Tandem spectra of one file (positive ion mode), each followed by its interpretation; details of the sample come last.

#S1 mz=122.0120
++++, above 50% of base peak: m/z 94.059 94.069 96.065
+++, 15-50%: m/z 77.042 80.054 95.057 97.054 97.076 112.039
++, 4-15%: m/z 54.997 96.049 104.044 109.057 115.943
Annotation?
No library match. No formula scored well. Retention 101 s.

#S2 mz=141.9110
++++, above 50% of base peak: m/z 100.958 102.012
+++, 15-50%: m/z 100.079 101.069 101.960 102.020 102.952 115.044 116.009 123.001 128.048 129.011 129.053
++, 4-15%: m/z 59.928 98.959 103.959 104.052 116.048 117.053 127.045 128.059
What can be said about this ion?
Reads as inorganic or metal-containing ion. A better scan would help confirm this. Estimated probability 0.78. Retention 99 s.

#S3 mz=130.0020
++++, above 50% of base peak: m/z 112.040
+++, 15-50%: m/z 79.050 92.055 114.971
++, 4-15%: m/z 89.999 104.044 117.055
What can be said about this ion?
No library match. No formula scored well. Retention 92 s.

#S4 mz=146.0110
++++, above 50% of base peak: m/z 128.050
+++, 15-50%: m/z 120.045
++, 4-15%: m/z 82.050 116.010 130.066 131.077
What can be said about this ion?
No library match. No formula scored well. Retention 110 s.

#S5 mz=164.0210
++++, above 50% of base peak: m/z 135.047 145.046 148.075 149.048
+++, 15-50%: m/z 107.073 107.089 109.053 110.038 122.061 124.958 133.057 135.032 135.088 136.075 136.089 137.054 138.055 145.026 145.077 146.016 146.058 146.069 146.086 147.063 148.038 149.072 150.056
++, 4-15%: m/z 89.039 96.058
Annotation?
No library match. No formula scored well. Retention 102 s.

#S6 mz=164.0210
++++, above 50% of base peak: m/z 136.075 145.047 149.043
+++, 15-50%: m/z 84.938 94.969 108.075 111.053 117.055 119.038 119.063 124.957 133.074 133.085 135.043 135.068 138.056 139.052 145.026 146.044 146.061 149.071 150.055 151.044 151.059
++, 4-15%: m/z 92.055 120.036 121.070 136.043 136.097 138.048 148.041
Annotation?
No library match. No formula scored well. Retention 103 s.

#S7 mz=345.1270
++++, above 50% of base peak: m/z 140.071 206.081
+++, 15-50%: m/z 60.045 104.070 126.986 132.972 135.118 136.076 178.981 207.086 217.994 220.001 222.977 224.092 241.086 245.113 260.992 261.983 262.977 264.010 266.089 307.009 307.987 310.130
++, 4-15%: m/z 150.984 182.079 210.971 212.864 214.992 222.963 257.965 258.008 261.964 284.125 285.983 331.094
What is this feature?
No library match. No formula scored well. Small ions: 140.071 C7H10NO2+, 60.045 C2H6NO+. Retention 98 s.

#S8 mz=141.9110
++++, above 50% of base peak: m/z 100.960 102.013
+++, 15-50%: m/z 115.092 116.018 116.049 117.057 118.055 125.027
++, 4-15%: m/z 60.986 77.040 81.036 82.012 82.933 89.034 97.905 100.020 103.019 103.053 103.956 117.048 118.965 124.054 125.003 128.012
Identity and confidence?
Reads as inorganic or metal-containing ion. A better scan would help confirm this. Estimated probability 0.78. Retention 99 s.

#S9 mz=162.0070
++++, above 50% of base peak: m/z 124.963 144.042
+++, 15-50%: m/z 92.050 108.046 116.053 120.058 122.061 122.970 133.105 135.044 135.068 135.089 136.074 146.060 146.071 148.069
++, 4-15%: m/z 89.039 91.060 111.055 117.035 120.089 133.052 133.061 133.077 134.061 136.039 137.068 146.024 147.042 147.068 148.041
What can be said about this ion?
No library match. No formula scored well. Retention 96 s.

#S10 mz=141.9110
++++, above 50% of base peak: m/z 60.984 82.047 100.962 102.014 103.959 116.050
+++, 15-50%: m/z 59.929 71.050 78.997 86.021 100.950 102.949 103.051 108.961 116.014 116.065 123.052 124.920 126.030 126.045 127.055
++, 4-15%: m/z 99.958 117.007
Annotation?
Reads as inorganic or metal-containing ion. A better scan would help confirm this. Estimated probability 0.78. Retention 101 s.

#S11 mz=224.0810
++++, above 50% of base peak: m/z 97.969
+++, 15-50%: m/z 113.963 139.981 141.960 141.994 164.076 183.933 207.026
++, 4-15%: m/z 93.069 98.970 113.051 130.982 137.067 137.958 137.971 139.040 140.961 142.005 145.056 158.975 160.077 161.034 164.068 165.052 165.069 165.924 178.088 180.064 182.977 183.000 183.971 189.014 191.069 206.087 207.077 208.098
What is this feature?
Reads as inorganic or metal-containing ion. A better scan would help confirm this. Estimated probability 0.74. Retention 97 s.

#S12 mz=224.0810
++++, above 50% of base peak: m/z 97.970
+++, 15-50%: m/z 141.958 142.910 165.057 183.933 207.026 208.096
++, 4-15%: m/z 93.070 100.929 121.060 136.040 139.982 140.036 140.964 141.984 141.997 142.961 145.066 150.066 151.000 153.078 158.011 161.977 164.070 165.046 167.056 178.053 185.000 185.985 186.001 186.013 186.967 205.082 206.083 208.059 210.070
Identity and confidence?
Reads as inorganic or metal-containing ion. A better scan would help confirm this. Estimated probability 0.71. Retention 95 s.

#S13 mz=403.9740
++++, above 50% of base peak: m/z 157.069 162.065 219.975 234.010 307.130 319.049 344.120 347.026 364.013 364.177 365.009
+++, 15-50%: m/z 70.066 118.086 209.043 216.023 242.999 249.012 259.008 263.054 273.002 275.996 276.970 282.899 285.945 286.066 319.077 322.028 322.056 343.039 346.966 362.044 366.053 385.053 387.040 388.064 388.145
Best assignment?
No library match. No formula scored well. Small ions: 118.086 C5H12NO2+, 70.066 C4H8N+. Retention 108 s.

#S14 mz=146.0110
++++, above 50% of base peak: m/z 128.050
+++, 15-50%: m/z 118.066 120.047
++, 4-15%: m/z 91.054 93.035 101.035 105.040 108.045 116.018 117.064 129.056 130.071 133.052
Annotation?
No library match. No formula scored well. Retention 109 s.

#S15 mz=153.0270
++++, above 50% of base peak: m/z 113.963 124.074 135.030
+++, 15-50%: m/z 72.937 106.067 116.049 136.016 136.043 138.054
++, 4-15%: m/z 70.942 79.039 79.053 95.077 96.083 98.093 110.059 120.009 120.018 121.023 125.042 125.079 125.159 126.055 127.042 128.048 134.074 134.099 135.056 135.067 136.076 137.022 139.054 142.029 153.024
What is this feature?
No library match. No formula scored well. Small ions: 79.039 C2H7O3+. Retention 109 s.

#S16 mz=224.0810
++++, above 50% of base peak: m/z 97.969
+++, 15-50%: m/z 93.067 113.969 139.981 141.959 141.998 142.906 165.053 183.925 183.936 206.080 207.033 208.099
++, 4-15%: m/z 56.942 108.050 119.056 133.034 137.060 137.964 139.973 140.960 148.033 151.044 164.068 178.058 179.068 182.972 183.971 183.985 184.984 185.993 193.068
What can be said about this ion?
Reads as inorganic or metal-containing ion. A better scan would help confirm this. Estimated probability 0.72. Retention 96 s.

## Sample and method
MS platform: Xevo TQ MS
Run type: pooled QC
Dataset: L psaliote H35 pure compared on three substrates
